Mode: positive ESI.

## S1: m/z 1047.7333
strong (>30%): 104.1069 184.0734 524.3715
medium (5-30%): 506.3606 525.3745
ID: Composition C52H109N2O14P2+; not identified further. Class: Glycerophospholipids. Observed at 544 s.
Annotated peaks: m/z 506.3606 C26H53NO6P+; m/z 184.0734 C5H15NO4P+; m/z 104.1069 C5H14NO+

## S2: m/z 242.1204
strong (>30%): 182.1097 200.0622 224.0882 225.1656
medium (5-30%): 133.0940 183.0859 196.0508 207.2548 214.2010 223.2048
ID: Best ion formula, uncertain: C12H20NO2S+. A better scan would help confirm this. Much of the strong signal is not assigned to this ion. Observed at 577 s.

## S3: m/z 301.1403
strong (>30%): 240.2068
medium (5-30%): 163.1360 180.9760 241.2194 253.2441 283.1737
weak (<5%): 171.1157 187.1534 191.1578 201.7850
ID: Composition C16H22NaO4+; not identified further. Another ion of the same compound would help confirm this. Much of the strong signal is not assigned to this ion. Observed at 557 s.

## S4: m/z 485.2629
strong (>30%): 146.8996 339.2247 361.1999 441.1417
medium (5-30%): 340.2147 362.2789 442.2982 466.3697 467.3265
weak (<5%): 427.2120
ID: Composition C23H43NaO7P+; not identified further. A better scan would help confirm this. Observed at 469 s.

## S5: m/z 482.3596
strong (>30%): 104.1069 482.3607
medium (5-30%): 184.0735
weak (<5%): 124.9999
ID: Probably LPC O-16:0, C24H52NO6P, as [M+H]+. Observed at 492 s.
Annotated peaks: m/z 482.3607 C24H53NO6P+ precursor; m/z 184.0735 C5H15NO4P+; m/z 104.1069 C5H14NO+

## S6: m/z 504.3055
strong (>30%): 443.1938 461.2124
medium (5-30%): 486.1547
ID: Composition C23H48NNaO7P+; not identified further. A better scan would help confirm this. Much of the strong signal is not assigned to this ion. Observed at 564 s.

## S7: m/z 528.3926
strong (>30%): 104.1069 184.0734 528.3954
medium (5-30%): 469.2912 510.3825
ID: Neutral losses: H2O to 510.3825. By mass alone: 104.1069 C5H14NO+. Observed at 464 s.

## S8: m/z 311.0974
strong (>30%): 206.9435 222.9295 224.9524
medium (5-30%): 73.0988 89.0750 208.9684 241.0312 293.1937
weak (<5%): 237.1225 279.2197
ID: Reads as siloxane background ion. A better scan would help confirm this. Observed at 493 s.

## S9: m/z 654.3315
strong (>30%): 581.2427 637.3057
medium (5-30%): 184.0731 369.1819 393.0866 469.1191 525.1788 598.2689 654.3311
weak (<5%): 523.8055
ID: Best ion formula, uncertain: C33H54NO8P2+. Observed at 471 s.
Annotated peaks: m/z 654.3311 C33H54NO8P2+ precursor; m/z 637.3057 C33H51O8P2+ (loss of NH3); m/z 598.2689 C29H46NO8P2+ (loss of C4H8); m/z 581.2427 C29H43O8P2+ (loss of C4H11N); m/z 525.1788 C25H35O8P2+; m/z 469.1191 C21H27O8P2+; m/z 393.0866 C15H23O8P2+; m/z 369.1819 C19H30O5P+; m/z 184.0731 C5H15NO4P+

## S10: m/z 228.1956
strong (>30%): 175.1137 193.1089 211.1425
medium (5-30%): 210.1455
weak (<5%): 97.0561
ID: Best ion formula, uncertain: C13H26NO2+. A better scan would help confirm this. Much of the strong signal is not assigned to this ion. Observed at 590 s.

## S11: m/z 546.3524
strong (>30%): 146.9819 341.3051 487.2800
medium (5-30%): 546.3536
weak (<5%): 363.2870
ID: Probably LPC 18:0, C26H54NO7P, as [M+Na]+. Observed at 522 s.
Annotated peaks: m/z 546.3536 C26H54NNaO7P+ precursor; m/z 487.2800 C23H45NaO7P+ (loss of C3H9N); m/z 341.3051 C21H41O3+; m/z 146.9819 C2H5NaO4P+

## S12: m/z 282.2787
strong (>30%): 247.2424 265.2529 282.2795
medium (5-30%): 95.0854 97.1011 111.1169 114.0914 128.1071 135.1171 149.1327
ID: A weak lead: FA 18:1 amide, C18H35NO, [M+H]+. Observed at 569 s.
Annotated peaks: m/z 282.2795 C18H36NO+ precursor; m/z 265.2529 C18H33O+ (loss of NH3); m/z 247.2424 C18H31+ (loss of H2O + NH3); m/z 149.1327 C11H17+; m/z 135.1171 C10H15+; m/z 128.1071 C7H14NO+; m/z 114.0914 C6H12NO+; m/z 111.1169 C8H15+; m/z 97.1011 C7H13+; m/z 95.0854 C7H11+

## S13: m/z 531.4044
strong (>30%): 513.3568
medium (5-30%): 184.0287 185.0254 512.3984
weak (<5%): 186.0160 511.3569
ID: Best ion formula, uncertain: C33H55O5+. A better scan would help confirm this. Much of the strong signal is not assigned to this ion. Observed at 465 s.

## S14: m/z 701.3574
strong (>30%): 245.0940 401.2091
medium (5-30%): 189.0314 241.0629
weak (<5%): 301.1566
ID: Best ion formula, uncertain: C35H59O10P2+. Observed at 507 s.
Annotated peaks: m/z 401.2091 C20H34O6P+; m/z 245.0940 C11H18O4P+; m/z 241.0629 C11H14O4P+; m/z 189.0314 C7H10O4P+

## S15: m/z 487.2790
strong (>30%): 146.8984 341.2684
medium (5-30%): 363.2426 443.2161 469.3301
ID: Likely formula C23H45O7P ([M+Na]+, ion C23H45NaO7P+). Class: Glycerophospholipids. A better scan would help confirm this. Observed at 543 s.
Possible structures for C23H45O7P [M+Na]+ (probability): CCCCCCCCCCCCCCCCCC(=O)OCC(O)COP1(=O)OCCO1 (in silico): 0.15; something else: 0.85
Annotated peaks: m/z 443.2161 C20H37NaO7P+ (loss of C3H8); m/z 341.2684 C20H37O4+

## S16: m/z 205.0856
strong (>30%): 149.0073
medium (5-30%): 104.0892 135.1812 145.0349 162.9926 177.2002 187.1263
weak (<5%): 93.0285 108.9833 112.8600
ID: Composition C12H13O3+; not identified further. A better scan would help confirm this. Much of the strong signal is not assigned to this ion. Observed at 571 s.

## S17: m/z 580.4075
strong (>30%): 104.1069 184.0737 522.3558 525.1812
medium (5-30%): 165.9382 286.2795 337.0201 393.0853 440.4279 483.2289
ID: Best ion formula, uncertain: C28H59N3O7P+. A better scan would help confirm this. Observed at 467 s.
Annotated peaks: m/z 522.3558 C26H53NO7P+ (loss of C2H6N2); m/z 184.0737 C5H15NO4P+; m/z 104.1069 C5H14NO+

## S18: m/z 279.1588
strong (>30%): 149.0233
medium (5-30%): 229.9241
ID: Likely formula C16H22O4 ([M+H]+, ion C16H23O4+). Class: Benzene and substituted derivatives. Observed at 578 s.
Possible structures for C16H22O4 [M+H]+ (probability): Dibutyl phthalate, CCCCOC(=O)c1ccccc1C(=O)OCCCC: 0.30; Diisobutyl phthalate, CC(C)COC(=O)c1ccccc1C(=O)OCC(C)C: 0.08; MEHP, CCCCC(CC)COC(=O)c1ccccc1C(=O)O: 0.05; Octyl hydrogen phthalate, CCCCCCCCOC(=O)c1ccccc1C(=O)O: 0.05; something else: 0.52
Annotated peaks: m/z 149.0233 C8H5O3+

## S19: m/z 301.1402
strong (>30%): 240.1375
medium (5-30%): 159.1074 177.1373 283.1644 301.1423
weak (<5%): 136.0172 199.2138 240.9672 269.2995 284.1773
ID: Composition C16H22NaO4+; not identified further. Another ion of the same compound would help confirm this. Observed at 502 s.

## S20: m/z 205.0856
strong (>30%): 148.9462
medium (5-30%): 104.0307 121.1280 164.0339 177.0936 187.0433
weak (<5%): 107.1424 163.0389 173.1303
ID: Composition C12H13O3+; not identified further. A better scan would help confirm this. Much of the strong signal is not assigned to this ion. Observed at 544 s.

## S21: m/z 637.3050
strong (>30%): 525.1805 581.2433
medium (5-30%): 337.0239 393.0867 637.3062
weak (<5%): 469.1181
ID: Best ion formula, uncertain: C33H51O8P2+. Another ion of the same compound would help confirm this. Observed at 470 s.
Annotated peaks: m/z 637.3062 C33H51O8P2+ precursor; m/z 581.2433 C29H43O8P2+ (loss of C4H8); m/z 525.1805 C25H35O8P2+; m/z 393.0867 C15H23O8P2+; m/z 337.0239 C11H15O8P2+

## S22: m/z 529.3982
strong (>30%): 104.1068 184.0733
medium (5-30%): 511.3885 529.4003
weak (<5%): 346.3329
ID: Tentative formulas, best first: C25H58N2O7P+ (score 0.22, explains 100%). Neutral losses: H2O to 511.3885. By mass alone: 104.1068 C5H14NO+. Observed at 485 s.

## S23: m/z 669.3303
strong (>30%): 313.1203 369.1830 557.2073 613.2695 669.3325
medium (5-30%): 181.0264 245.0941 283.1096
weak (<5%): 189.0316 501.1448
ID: Tentative formulas, best first: C34H55O9P2+ (score 0.17, explains 100%). Neutral losses: C4H8 to 613.2695. Observed at 488 s.

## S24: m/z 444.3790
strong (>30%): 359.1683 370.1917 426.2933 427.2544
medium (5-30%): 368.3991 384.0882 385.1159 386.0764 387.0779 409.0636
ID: Reads as siloxane background ion. A better scan would help confirm this. Observed at 582 s.

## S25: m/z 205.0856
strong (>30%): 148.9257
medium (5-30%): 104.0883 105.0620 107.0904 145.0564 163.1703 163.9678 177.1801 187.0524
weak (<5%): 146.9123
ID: Best ion formula, uncertain: C12H13O3+. A better scan would help confirm this. Much of the strong signal is not assigned to this ion. Observed at 502 s.

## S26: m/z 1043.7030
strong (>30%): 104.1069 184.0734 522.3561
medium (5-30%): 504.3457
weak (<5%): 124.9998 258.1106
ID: Composition C52H105N2O14P2+; not identified further. Class: Glycerophospholipids. Observed at 466 s.
Annotated peaks: m/z 184.0734 C5H15NO4P+; m/z 104.1069 C5H14NO+

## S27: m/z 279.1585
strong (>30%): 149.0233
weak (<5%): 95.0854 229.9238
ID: Likely formula C16H22O4 ([M+H]+, ion C16H23O4+). Class: Benzene and substituted derivatives. A better scan would help confirm this. Observed at 539 s.
Possible structures for C16H22O4 [M+H]+ (probability): Dibutyl phthalate, CCCCOC(=O)c1ccccc1C(=O)OCCCC: 0.25; Diisobutyl phthalate, CC(C)COC(=O)c1ccccc1C(=O)OCC(C)C: 0.05; Octyl hydrogen phthalate, CCCCCCCCOC(=O)c1ccccc1C(=O)O: 0.04; something else: 0.66
Annotated peaks: m/z 149.0233 C8H5O3+; m/z 95.0854 C7H11+

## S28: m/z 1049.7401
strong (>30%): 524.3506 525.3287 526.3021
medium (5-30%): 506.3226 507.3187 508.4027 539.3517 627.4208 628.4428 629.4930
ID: Best ion formula, uncertain: C52H109N2O14P2+. The selected precursor is its M+2 isotope peak. Observed at 548 s.

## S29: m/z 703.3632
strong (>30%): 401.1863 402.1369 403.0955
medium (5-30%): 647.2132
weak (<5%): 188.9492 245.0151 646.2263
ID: Best ion formula, uncertain: C35H59O10P2+. The selected precursor is its M+2 isotope peak. Observed at 515 s.

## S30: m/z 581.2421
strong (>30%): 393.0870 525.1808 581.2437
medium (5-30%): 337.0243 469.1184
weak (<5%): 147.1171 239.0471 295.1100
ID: Tentative formulas, best first: C29H43O8P2+ (score 0.18, explains 100%). Neutral losses: C4H8 to 525.1808. By mass alone: 147.1171 C11H15+. Observed at 474 s.

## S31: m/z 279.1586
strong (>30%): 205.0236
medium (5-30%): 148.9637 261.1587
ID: Composition C16H23O4+; not identified further. A better scan would help confirm this. Much of the strong signal is not assigned to this ion. Observed at 482 s.

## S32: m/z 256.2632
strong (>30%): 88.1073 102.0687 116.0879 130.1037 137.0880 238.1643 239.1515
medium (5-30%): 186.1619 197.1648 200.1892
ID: Best ion formula, uncertain: C16H34NO+. Much of the strong signal is not assigned to this ion. Observed at 551 s.

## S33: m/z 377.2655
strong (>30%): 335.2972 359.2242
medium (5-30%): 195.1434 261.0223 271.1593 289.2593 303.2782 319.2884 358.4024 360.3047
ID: Best ion formula, uncertain: C21H38NaO4+. Another ion of the same compound would help confirm this. Much of the strong signal is not assigned to this ion. Observed at 514 s.

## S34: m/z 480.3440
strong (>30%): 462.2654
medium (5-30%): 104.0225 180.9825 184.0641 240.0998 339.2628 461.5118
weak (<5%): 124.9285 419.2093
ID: Best ion formula, uncertain: C24H51NO6P+. A better scan would help confirm this. Observed at 488 s.

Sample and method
Instrument: LTQ Velos ETD
Study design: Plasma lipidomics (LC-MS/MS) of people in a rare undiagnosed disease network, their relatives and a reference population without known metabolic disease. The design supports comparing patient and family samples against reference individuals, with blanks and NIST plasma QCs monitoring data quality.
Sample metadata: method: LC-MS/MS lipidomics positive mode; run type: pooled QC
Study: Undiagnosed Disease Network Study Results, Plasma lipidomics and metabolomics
